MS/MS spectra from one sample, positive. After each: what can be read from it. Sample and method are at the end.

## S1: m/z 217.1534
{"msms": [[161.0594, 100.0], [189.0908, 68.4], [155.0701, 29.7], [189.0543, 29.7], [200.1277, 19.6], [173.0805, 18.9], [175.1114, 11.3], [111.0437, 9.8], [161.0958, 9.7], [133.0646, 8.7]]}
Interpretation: Tentative composition C10H21N2O3+. RT = 5.8 min

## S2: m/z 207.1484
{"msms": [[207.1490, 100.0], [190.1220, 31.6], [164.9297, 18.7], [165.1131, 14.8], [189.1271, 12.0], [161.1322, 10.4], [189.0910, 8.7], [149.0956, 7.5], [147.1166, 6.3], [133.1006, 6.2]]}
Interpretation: Tentative composition C12H19N2O+. RT = 4.6 min

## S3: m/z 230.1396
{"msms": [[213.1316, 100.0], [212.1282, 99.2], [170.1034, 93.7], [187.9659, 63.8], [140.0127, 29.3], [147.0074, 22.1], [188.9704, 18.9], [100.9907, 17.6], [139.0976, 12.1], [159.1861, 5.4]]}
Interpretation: No confident formula. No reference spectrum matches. RT = 1.7 min

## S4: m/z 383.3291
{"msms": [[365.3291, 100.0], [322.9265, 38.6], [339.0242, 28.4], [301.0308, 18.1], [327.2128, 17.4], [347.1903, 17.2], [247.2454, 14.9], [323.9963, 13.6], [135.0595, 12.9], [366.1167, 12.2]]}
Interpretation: No confident formula. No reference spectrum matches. RT = 0.6 min

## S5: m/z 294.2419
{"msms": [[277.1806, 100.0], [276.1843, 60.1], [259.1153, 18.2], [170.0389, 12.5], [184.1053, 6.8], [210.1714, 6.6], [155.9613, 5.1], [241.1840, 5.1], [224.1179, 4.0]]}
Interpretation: Composition C18H32NO2+; not identified further. This scan alone may not settle the call. Some main peaks are unassigned, so the spectrum may be mixed. RT = 5.1 min

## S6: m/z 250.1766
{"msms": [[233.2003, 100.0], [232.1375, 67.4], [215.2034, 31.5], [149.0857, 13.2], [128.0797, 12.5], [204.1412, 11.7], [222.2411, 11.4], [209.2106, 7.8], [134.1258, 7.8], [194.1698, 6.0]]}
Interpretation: Tentative composition C13H25NNaO2+. This ion alone may not settle the call. Some main peaks are unassigned, so the spectrum may be mixed. RT = 6.8 min

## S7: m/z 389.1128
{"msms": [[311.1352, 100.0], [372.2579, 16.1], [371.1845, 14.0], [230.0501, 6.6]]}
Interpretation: [M+Na]+ of C17H22N2O5S; best candidate, uncertain: COC(=O)C(NC(=O)Cc1ccccc1)C1NC(C(=O)O)C(C)(C)S1. This ion alone may not settle the call. (p = 0.63). RT = 2.8 min.
Annotated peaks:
311.1352 C16H20N2NaO3+ (CH2O2S lost)

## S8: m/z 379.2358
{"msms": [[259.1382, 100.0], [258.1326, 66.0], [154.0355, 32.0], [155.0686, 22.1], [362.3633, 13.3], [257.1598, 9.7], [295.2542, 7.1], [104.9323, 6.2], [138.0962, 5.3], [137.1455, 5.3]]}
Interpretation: Composition C24H31N2O2+; not identified further. This scan alone may not settle the call. Some main peaks are unassigned, so the spectrum may be mixed. RT = 8.3 min

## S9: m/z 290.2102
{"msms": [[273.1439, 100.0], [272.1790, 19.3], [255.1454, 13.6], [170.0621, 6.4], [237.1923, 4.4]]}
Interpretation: Composition C18H28NO2+; not identified further. This scan alone may not settle the call. Some main peaks are unassigned, so the spectrum may be mixed. RT = 5.3 min

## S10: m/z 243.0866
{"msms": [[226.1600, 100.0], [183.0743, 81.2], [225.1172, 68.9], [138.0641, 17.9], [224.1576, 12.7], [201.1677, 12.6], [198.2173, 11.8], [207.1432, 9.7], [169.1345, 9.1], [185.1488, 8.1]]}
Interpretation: Composition C12H11N4O2+; not identified further. This scan alone may not settle the call. Some main peaks are unassigned, so the spectrum may be mixed. RT = 4.5 min

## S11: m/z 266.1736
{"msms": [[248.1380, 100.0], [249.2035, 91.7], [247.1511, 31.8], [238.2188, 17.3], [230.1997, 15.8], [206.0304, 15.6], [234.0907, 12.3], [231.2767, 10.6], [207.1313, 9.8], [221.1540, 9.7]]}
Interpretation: Tentative composition C15H24NO3+. Some main peaks are unassigned, so the spectrum may be mixed. RT = 4.2 min

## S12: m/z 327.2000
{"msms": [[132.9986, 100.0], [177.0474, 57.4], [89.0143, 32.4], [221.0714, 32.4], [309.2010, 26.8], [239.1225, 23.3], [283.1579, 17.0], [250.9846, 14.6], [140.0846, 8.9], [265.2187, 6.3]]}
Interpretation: Composition C14H31O8+; not identified further. This scan alone may not settle the call. Some main peaks are unassigned, so the spectrum may be mixed. RT = 3.2 min

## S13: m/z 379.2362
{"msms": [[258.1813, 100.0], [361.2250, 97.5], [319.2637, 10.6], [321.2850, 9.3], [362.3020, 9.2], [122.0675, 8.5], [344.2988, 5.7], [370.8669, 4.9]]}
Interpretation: Composition C24H31N2O2+; not identified further. This scan alone may not settle the call. RT = 9.3 min

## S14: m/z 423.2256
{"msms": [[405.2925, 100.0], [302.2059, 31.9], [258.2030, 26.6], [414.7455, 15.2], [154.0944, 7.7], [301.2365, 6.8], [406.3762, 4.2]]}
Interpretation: Composition C25H31N2O4+; not identified further. This scan alone may not settle the call. Some main peaks are unassigned, so the spectrum may be mixed. RT = 3.1 min

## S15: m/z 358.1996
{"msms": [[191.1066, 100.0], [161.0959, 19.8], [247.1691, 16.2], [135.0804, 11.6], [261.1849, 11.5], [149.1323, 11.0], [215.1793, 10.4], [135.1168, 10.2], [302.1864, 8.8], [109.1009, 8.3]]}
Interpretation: Composition C21H28NO4+; not identified further. Class: Benzene and substituted derivatives. This scan alone may not settle the call. (p = 0.95). RT = 9.5 min.
Annotated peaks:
261.1849 C17H25O2+ (C4H3NO2 lost)
247.1691 C16H23O2+
215.1793 C16H23+
191.1066 C12H15O2+
161.0959 C11H13O+
149.1323 C11H17+
135.1168 C10H15+
135.0804 C9H11O+
109.1009 C8H13+

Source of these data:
Source: Homo sapiens
MS platform: LTQ Orbitrap Velos
Method: lipidomics, positive mode
Material: Calu-3 2B4 cells
Treatment: MERS-CoV delta35 mutant infection
Time: 3 hours
Project: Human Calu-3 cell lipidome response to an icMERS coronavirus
